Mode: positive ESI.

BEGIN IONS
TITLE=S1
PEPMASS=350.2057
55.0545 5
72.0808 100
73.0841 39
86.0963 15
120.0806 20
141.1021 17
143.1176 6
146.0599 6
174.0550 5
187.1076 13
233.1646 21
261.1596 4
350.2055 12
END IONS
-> C18H28N3O4+; most likely C18H27N3O4 as [M+H]+. No structure assigned. This scan alone may not settle the call. RT = 9.3 min.
Structure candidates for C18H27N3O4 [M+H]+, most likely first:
  Phe-Ile-Ala, CCC(C)C(NC(=O)C(N)Cc1ccccc1)C(=O)NC(C)C(=O)O 0.05
  Leu-Phe-Ala, CC(C)CC(N)C(=O)NC(Cc1ccccc1)C(=O)NC(C)C(=O)O 0.05
  Ile-Phe-Ala, CCC(C)C(N)C(=O)NC(Cc1ccccc1)C(=O)NC(C)C(=O)O 0.03
  not listed 0.87
Assigned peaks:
  55.0545 C4H7+
  72.0808 C4H10N+
  86.0963 C5H12N+
  120.0806 C8H10N+
  141.1021 C7H13N2O+
  143.1176 C7H15N2O+
  146.0599 C9H8NO+
  174.0550 C10H8NO2+
  187.1076 C8H15N2O3+
  233.1646 C14H21N2O+
  261.1596 C15H21N2O2+
  350.2055 C18H28N3O4+ precursor

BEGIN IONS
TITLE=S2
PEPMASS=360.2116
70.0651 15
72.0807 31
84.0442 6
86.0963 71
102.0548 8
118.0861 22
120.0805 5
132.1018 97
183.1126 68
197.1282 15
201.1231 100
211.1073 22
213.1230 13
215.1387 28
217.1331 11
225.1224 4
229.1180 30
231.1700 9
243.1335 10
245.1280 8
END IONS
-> Tentatively Glu-Val-Leu, CC(C)CC(NC(=O)C(NC(=O)C(N)CCC(=O)O)C(C)C)C(=O)O or a related isomer (C16H29N3O6, [M+H]+). RT = 8.9 min.
Structure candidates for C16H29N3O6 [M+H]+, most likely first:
  Glu-Val-Leu, CC(C)CC(NC(=O)C(NC(=O)C(N)CCC(=O)O)C(C)C)C(=O)O 0.36
  Glu-Val-Ile, CCC(C)C(NC(=O)C(NC(=O)C(N)CCC(=O)O)C(C)C)C(=O)O 0.05
  not listed 0.59
Assigned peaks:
  70.0651 C4H8N+
  72.0807 C4H10N+
  84.0442 C4H6NO+
  86.0963 C5H12N+
  102.0548 C4H8NO2+
  118.0861 C5H12NO2+
  120.0805 C8H10N+
  132.1018 C6H14NO2+
  183.1126 C9H15N2O2+
  197.1282 C10H17N2O2+
  201.1231 C9H17N2O3+
  211.1073 C10H15N2O3+
  213.1230 C10H17N2O3+
  215.1387 C10H19N2O3+
  217.1331 C13H17N2O+
  225.1224 C11H17N2O3+
  229.1180 C10H17N2O4+
  231.1700 C11H23N2O3+
  243.1335 C11H19N2O4+
  245.1280 C14H17N2O2+

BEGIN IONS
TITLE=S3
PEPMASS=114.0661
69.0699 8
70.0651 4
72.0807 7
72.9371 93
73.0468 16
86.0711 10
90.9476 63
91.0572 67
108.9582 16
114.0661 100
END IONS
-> Best ion formula, uncertain: C4H8N3O+. This spectrum alone may not be enough to confirm it. Much of the strong signal is not assigned to this ion. RT = 9.1 min

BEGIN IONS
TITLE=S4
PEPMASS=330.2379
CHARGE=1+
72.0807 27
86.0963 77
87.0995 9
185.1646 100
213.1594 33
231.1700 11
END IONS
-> Tentatively Ile-Val-Val, CCC(C)C(N)C(=O)NC(C(=O)NC(C(=O)O)C(C)C)C(C)C or a related isomer (C16H31N3O4, [M+H]+). Class: Polypeptides. RT = 9.1 min.
Structure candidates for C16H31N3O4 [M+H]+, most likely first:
  Ile-Val-Val, CCC(C)C(N)C(=O)NC(C(=O)NC(C(=O)O)C(C)C)C(C)C 0.22
  Leu-Val-Val, CC(C)CC(N)C(=O)NC(C(=O)NC(C(=O)O)C(C)C)C(C)C 0.19
  Val-Leu-Val, CC(C)CC(NC(=O)C(N)C(C)C)C(=O)NC(C(=O)O)C(C)C 0.03
  not listed 0.56
Assigned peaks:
  72.0807 C4H10N+
  86.0963 C5H12N+
  185.1646 C10H21N2O+
  213.1594 C11H21N2O2+
  231.1700 C11H23N2O3+

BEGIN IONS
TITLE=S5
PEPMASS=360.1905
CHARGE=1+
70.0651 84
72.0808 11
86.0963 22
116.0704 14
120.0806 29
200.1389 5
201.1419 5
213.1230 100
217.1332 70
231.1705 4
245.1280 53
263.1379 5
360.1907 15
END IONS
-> Likely Phe-Pro-Pro, NC(Cc1ccccc1)C(=O)N1CCCC1C(=O)N1CCCC1C(=O)O or a close isomer (C19H25N3O4, [M+H]+). Class: Polypeptides. RT = 9.3 min.
Structure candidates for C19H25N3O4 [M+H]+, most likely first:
  Phe-Pro-Pro, NC(Cc1ccccc1)C(=O)N1CCCC1C(=O)N1CCCC1C(=O)O 0.73
  not listed 0.27
Assigned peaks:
  70.0651 C4H8N+
  72.0808 C4H10N+
  86.0963 C5H12N+
  116.0704 C5H10NO2+
  120.0806 C8H10N+
  200.1389 C9H18N3O2+
  213.1230 C10H17N2O3+
  217.1332 C13H17N2O+
  245.1280 C14H17N2O2+
  263.1379 C14H19N2O3+
  360.1907 C19H26N3O4+ precursor

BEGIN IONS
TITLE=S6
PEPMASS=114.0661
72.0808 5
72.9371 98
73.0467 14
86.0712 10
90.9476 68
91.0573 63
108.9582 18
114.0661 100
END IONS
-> Best ion formula, uncertain: C4H8N3O+. This spectrum alone may not be enough to confirm it. Much of the strong signal is not assigned to this ion. RT = 9.0 min

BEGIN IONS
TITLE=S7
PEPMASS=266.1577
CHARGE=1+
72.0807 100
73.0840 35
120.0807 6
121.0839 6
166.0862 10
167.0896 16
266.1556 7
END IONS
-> Tentatively Valylphenylalanine, CC(C)C(N)C(=O)NC(Cc1ccccc1)C(=O)O or a related isomer (C14H20N2O3, [M+H]+). The selected precursor is its M+1 isotope peak. RT = 9.0 min

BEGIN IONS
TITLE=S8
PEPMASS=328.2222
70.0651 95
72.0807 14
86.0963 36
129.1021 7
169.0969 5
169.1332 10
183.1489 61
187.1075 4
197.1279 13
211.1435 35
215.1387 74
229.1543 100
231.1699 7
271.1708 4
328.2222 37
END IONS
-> Tentatively Diprotin B, CC(C)CC(NC(=O)C1CCCN1C(=O)C(N)C(C)C)C(=O)O or a related isomer (C16H29N3O4, [M+H]+). Class: Carboxylic acids and derivatives. RT = 9.1 min.
Structure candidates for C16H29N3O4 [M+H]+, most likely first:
  Diprotin B, CC(C)CC(NC(=O)C1CCCN1C(=O)C(N)C(C)C)C(=O)O 0.30
  CCC(C)C(NC(=O)C1CCCN1C(=O)C(N)C(C)C)C(=O)O 0.11
  not listed 0.59
Assigned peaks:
  70.0651 C4H8N+
  72.0807 C4H10N+
  86.0963 C5H12N+
  129.1021 C6H13N2O+
  169.0969 C8H13N2O2+
  169.1332 C9H17N2O+
  183.1489 C10H19N2O+
  187.1075 C8H15N2O3+
  197.1279 C10H17N2O2+
  211.1435 C11H19N2O2+
  215.1387 C10H19N2O3+
  229.1543 C11H21N2O3+
  231.1699 C11H23N2O3+
  328.2222 C16H30N3O4+ precursor

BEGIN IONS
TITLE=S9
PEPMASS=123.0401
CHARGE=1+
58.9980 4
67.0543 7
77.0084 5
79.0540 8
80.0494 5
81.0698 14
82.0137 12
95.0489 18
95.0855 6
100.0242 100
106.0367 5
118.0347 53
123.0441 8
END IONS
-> Reads as magnesium adduct ion (MgC4H7N2O+). RT = 9.1 min

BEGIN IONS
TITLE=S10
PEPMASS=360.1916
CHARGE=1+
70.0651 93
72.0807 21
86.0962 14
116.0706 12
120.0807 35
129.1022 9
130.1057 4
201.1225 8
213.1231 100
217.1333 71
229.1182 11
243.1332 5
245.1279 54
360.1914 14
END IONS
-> Tentatively Phe-Pro-Pro, NC(Cc1ccccc1)C(=O)N1CCCC1C(=O)N1CCCC1C(=O)O or a related isomer (C19H25N3O4, [M+H]+). RT = 9.2 min.
Structure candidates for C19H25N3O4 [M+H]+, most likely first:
  Phe-Pro-Pro, NC(Cc1ccccc1)C(=O)N1CCCC1C(=O)N1CCCC1C(=O)O 0.70
  not listed 0.30
Assigned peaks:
  70.0651 C4H8N+
  72.0807 C4H10N+
  86.0962 C5H12N+
  116.0706 C5H10NO2+
  120.0807 C8H10N+
  129.1022 C6H13N2O+
  201.1225 C9H17N2O3+
  213.1231 C10H17N2O3+
  217.1333 C13H17N2O+
  229.1182 C10H17N2O4+
  243.1332 C11H19N2O4+
  245.1279 C14H17N2O2+
  360.1914 C19H26N3O4+ precursor

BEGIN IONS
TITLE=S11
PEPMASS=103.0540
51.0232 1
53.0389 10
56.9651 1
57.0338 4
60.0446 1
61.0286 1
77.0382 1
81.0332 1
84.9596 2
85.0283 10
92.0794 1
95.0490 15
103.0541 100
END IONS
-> Ion formula C8H7+; adduct and structure open. RT = 8.9 min

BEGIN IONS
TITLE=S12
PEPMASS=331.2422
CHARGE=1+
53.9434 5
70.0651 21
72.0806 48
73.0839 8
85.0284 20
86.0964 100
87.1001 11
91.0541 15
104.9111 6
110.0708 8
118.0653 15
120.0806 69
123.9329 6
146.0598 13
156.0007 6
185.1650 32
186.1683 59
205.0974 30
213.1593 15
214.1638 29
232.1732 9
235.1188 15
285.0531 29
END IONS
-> Small ions: 120.0806 C8H10N+, 118.0653 C8H8N+, 110.0708 C5H8N3+, 91.0541 C7H7+, 86.0964 C5H12N+, 85.0284 C4H5O2+, 72.0806 C4H10N+, 70.0651 C4H8N+. No formula scored well. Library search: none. RT = 9.3 min

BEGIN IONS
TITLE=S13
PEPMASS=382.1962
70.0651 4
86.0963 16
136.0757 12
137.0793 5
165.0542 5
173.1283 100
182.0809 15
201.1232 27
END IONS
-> C18H28N3O6+; most likely C18H27N3O6 as [M+H]+. No structure assigned. Class: Polypeptides. RT = 8.8 min.
Structure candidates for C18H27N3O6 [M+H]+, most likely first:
  Ser-Leu-Tyr, CC(C)CC(NC(=O)C(N)CO)C(=O)NC(Cc1ccc(O)cc1)C(=O)O 0.30
  Ser-Ile-Tyr, CCC(C)C(NC(=O)C(N)CO)C(=O)NC(Cc1ccc(O)cc1)C(=O)O 0.12
  not listed 0.58
Assigned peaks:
  70.0651 C4H8N+
  86.0963 C5H12N+
  136.0757 C8H10NO+
  165.0542 C9H9O3+
  173.1283 C8H17N2O2+
  182.0809 C9H12NO3+
  201.1232 C9H17N2O3+

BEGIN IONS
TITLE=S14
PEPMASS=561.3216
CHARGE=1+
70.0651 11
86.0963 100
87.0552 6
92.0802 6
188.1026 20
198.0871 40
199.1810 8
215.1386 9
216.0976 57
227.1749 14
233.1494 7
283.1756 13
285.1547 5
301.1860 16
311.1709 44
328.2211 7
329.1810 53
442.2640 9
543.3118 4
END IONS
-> Small ions: 87.0552 C3H7N2O+, 86.0963 C5H12N+, 70.0651 C4H8N+. Candidate ion formulas, none certain: C24H45N6O9+, score 0.14. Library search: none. RT = 9.0 min

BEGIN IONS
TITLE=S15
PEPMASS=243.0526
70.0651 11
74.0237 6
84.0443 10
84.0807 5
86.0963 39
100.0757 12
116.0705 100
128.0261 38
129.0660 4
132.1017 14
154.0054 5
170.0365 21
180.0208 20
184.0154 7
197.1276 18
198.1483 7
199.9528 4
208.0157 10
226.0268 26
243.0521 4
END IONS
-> Likely 4-Chlorokynurenine, Nc1cc(Cl)ccc1C(=O)CC(N)C(=O)O (C10H11ClN2O3, [M+H]+). RT = 9.1 min.
Structure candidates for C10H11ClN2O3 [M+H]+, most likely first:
  4-Chlorokynurenine, Nc1cc(Cl)ccc1C(=O)CC(N)C(=O)O 0.76
  2-amino-4-(2-amino-5-chlorophenyl)-4-oxobutanoic acid, Nc1ccc(Cl)cc1C(=O)CC(N)C(=O)O 0.04
  2-amino-4-(2-amino-6-chlorophenyl)-4-oxobutanoic acid, Nc1cccc(Cl)c1C(=O)CC(N)C(=O)O 0.03
  2-amino-4-[2-(chloroamino)phenyl]-4-oxobutanoic acid, NC(CC(=O)c1ccccc1NCl)C(=O)O 0.03
  not listed 0.14
Assigned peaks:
  70.0651 C4H8N+
  74.0237 C2H4NO2+
  84.0443 C4H6NO+
  84.0807 C5H10N+
  100.0757 C5H10NO+
  116.0705 C5H10NO2+
  128.0261 C6H7ClN+
  129.0660 C5H9N2O2+
  154.0054 C7H5ClNO+
  170.0365 C8H9ClNO+
  180.0208 C9H7ClNO+
  184.0154 C8H7ClNO2+
  208.0157 C10H7ClNO2+
  226.0268 C10H9ClNO3+
  243.0521 C10H12ClN2O3+ precursor

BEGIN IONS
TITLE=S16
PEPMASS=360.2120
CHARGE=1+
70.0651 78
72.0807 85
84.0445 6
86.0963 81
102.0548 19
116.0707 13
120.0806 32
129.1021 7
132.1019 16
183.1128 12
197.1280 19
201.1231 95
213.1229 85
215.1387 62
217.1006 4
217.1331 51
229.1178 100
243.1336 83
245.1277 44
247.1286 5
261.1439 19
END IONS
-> C16H30N3O6+; most likely C16H29N3O6 as [M+H]+. No structure assigned. RT = 9.0 min.
Structure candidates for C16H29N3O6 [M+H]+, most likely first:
  Val-Glu-Ile, CCC(C)C(NC(=O)C(CCC(=O)O)NC(=O)C(N)C(C)C)C(=O)O 0.07
  Glu-Val-Ile, CCC(C)C(NC(=O)C(NC(=O)C(N)CCC(=O)O)C(C)C)C(=O)O 0.03
  not listed 0.90
Assigned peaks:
  70.0651 C4H8N+
  72.0807 C4H10N+
  84.0445 C4H6NO+
  86.0963 C5H12N+
  102.0548 C4H8NO2+
  116.0707 C5H10NO2+
  120.0806 C8H10N+
  129.1021 C6H13N2O+
  132.1019 C6H14NO2+
  183.1128 C9H15N2O2+
  197.1280 C10H17N2O2+
  201.1231 C9H17N2O3+
  213.1229 C10H17N2O3+
  215.1387 C10H19N2O3+
  217.1331 C13H17N2O+
  229.1178 C10H17N2O4+
  243.1336 C11H19N2O4+
  245.1277 C14H17N2O2+
  247.1286 C10H19N2O5+
  261.1439 C11H21N2O5+

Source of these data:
Organism or sample type: Homo sapiens
Sample: method: LC-MS/MS positive, data-dependent MS2 setting IE2; material: vaginal fluid
Data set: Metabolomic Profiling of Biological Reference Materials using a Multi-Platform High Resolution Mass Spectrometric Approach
Keywords: Metabolomics, Biofluid
